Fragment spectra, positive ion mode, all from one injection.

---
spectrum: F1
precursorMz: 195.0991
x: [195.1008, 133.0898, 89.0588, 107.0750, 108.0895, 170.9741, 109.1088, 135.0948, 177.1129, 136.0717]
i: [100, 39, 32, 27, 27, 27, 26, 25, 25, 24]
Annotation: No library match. No formula scored well. By mass alone: 89.0588 C4H9O2+. Observed at 53 s.

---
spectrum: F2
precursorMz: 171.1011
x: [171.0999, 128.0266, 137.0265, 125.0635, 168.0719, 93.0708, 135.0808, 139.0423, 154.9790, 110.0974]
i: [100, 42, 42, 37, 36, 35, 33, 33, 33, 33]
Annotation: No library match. No formula scored well. Precursor loses 2 H2O to 135.0808. By mass alone: 110.0974 C7H12N+, 93.0708 C7H9+. Observed at 54 s.

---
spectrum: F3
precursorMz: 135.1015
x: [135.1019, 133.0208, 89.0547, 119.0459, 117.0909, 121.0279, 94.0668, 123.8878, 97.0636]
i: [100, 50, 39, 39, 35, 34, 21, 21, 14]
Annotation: C6H15O3+; most likely C6H14O3 as [M+H]+. No structure assigned. Observed at 56 s.

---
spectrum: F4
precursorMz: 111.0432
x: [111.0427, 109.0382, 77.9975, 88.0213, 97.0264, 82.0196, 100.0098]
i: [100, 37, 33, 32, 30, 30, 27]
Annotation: Tentative composition C6H7O2+. This scan alone may not settle the call. Observed at 56 s.

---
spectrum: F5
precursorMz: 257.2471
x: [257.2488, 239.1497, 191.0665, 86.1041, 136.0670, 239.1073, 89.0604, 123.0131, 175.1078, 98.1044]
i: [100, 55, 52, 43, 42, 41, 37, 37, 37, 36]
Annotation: Tentative composition C16H33O2+. Some main peaks are unassigned, so the spectrum may be mixed. Observed at 57 s.

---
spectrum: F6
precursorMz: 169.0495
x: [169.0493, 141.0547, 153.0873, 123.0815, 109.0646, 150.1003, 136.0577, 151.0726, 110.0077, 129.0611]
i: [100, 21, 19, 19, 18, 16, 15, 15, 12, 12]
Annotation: Tentative composition C8H9O4+. Observed at 65 s.

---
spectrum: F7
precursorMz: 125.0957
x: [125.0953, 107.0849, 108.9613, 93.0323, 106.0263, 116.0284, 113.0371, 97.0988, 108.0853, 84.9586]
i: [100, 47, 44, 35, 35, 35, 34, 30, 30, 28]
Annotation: Tentative composition C8H13O+. Observed at 72 s.

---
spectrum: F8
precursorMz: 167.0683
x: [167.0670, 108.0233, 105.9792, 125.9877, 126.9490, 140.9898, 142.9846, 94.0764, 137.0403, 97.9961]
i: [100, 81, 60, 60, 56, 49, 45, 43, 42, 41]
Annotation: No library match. No formula scored well. Observed at 74 s.

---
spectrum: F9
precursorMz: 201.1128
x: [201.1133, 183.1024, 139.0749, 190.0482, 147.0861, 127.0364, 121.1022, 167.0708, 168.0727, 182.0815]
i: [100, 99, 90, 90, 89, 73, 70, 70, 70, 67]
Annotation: The ion is C10H17O4+. Some main peaks are unassigned, so the spectrum may be mixed. Observed at 74 s.

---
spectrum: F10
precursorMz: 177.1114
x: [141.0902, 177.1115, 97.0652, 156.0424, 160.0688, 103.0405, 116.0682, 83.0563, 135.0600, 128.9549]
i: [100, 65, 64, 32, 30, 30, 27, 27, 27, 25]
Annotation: Tentative composition C8H17O4+. Some main peaks are unassigned, so the spectrum may be mixed. Observed at 75 s.

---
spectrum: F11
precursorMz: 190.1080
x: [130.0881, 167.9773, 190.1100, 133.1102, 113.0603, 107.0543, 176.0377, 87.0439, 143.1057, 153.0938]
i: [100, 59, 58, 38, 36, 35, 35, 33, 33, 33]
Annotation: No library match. No formula scored well. By mass alone: 113.0603 C6H9O2+, 87.0439 C4H7O2+. Observed at 76 s.

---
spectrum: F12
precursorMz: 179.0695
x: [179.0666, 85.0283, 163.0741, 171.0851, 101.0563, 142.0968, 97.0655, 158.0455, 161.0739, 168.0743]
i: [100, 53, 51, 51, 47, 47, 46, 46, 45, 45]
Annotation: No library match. No formula scored well. By mass alone: 97.0655 C6H9O+, 85.0283 C4H5O2+. Observed at 76 s.

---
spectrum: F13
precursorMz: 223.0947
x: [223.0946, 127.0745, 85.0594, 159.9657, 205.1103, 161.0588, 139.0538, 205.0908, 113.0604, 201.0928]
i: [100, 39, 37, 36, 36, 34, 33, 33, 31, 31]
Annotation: Tentative composition C10H16NaO4+. Some main peaks are unassigned, so the spectrum may be mixed. Observed at 81 s.

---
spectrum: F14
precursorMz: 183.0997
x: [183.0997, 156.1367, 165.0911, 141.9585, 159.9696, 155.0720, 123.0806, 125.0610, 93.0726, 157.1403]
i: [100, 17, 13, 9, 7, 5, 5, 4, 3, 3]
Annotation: Tentative composition C8H16NaO3+. Observed at 83 s.

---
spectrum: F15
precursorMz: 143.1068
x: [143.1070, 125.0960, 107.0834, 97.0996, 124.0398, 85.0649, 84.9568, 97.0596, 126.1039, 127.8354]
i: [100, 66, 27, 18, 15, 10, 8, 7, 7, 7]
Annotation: C8H15O2+; most likely C8H14O2 as [M+H]+. No structure assigned. Estimated probability 0.82. Observed at 83 s.
Chance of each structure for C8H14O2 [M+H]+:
- CCCC1CCCC(=O)O1 (39%)
- 4,6-dimethyloxepan-2-one, CC1COC(=O)CC(C)C1 (14%)
- gamma-Octanolactone, CCCCC1CCC(=O)O1 (8%)
- other (39%)

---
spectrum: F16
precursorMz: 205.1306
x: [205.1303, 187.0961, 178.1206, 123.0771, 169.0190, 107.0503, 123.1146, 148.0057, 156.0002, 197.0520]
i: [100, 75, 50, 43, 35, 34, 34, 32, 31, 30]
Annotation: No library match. No formula scored well. Precursor loses HCN to 178.1206. Observed at 84 s.

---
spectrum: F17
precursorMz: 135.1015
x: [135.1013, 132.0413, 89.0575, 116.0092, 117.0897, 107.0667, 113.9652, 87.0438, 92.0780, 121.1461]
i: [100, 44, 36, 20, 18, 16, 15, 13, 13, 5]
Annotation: C6H15O3+; most likely C6H14O3 as [M+H]+. No structure assigned. Observed at 90 s.

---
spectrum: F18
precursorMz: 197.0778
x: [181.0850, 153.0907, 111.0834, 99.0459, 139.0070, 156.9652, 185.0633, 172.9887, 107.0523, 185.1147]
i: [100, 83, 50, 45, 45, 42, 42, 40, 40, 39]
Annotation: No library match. No formula scored well. Observed at 91 s.

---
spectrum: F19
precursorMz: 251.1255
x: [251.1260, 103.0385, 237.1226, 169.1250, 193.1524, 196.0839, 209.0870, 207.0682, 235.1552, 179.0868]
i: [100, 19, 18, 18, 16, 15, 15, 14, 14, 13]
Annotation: Tentative composition C12H20NaO4+. Some main peaks are unassigned, so the spectrum may be mixed. Observed at 93 s.

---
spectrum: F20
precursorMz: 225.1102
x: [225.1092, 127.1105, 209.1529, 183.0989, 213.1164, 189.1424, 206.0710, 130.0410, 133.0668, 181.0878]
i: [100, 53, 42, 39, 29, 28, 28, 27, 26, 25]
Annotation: Tentative composition C10H18NaO4+. Observed at 94 s.

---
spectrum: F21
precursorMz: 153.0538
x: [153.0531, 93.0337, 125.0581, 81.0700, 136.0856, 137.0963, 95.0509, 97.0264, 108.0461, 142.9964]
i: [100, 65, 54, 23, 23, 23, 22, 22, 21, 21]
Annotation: Tentative composition C8H9O3+. Observed at 95 s.

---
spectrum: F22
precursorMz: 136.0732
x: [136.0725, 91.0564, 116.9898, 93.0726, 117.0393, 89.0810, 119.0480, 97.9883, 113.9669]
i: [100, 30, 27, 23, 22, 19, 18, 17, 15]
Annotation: Tentative composition C6H11NNaO+. Some main peaks are unassigned, so the spectrum may be mixed. Observed at 99 s.

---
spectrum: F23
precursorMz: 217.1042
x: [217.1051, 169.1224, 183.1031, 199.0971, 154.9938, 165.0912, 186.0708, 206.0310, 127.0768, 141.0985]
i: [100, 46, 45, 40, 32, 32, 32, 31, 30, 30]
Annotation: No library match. No formula scored well. Observed at 99 s.

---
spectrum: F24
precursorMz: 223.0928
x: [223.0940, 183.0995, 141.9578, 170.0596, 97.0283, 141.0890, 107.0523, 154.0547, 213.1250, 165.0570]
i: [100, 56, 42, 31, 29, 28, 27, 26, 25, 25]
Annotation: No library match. No formula scored well. Observed at 101 s.

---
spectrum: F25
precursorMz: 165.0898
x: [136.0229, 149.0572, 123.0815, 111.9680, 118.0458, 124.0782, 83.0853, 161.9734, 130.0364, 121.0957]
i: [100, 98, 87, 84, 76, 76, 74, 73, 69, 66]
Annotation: Tentative composition C10H13O2+. The call may need more than this one scan. Some main peaks are unassigned, so the spectrum may be mixed. Observed at 102 s.

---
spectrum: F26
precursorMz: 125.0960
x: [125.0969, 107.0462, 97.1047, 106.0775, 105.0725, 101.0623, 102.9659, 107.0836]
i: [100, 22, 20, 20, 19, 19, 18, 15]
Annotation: C8H13O+; most likely C8H12O as [M+H]+. No structure assigned. Observed at 106 s.

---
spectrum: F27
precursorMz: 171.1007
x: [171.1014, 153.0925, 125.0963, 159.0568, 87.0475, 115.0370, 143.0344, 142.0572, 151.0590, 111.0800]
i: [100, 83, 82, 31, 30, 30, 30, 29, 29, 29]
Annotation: Tentative composition C9H15O3+. Observed at 106 s.

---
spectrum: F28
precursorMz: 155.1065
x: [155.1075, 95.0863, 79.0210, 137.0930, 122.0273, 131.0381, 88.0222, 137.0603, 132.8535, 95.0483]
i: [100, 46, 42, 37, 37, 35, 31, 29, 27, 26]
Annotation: The ion is C9H15O2+. Some main peaks are unassigned, so the spectrum may be mixed. Observed at 108 s.

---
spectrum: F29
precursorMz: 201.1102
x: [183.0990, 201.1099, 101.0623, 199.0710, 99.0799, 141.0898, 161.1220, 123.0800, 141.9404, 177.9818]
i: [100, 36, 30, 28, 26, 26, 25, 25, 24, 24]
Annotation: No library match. No formula scored well. Precursor loses H2O to 183.0990, C2H4O2 to 141.0898. Observed at 110 s.

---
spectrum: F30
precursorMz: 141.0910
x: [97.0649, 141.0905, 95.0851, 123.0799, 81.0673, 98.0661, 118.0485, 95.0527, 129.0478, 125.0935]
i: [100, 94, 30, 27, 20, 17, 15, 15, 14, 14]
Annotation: The ion is C8H13O2+. Observed at 111 s.

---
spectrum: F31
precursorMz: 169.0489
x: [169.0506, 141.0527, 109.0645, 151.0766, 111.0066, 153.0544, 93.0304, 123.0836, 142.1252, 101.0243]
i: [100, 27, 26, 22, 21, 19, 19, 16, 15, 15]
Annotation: The ion is C8H9O4+. This scan alone may not settle the call. Observed at 111 s.

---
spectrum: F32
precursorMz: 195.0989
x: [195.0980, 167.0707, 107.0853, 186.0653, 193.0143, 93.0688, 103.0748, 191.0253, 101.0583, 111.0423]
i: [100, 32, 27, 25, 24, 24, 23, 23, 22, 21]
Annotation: Tentative composition C9H16NaO3+. The call may need more than this one scan. Some main peaks are unassigned, so the spectrum may be mixed. Observed at 114 s.

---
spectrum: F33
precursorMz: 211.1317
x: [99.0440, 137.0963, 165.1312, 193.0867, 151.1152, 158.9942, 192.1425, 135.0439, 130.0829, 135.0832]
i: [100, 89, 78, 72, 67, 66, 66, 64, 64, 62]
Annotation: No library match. No formula scored well. Observed at 115 s.

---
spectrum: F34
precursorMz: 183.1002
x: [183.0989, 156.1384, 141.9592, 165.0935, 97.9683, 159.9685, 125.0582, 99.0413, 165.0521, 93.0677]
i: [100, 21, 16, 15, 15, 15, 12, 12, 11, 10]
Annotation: Tentative composition C6H11N6O+. Observed at 115 s.

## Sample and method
Organism: Homo sapiens
MS platform: maXis
Material: house floor surface swab
Data set: Amazon urbanization skin and environmental samples
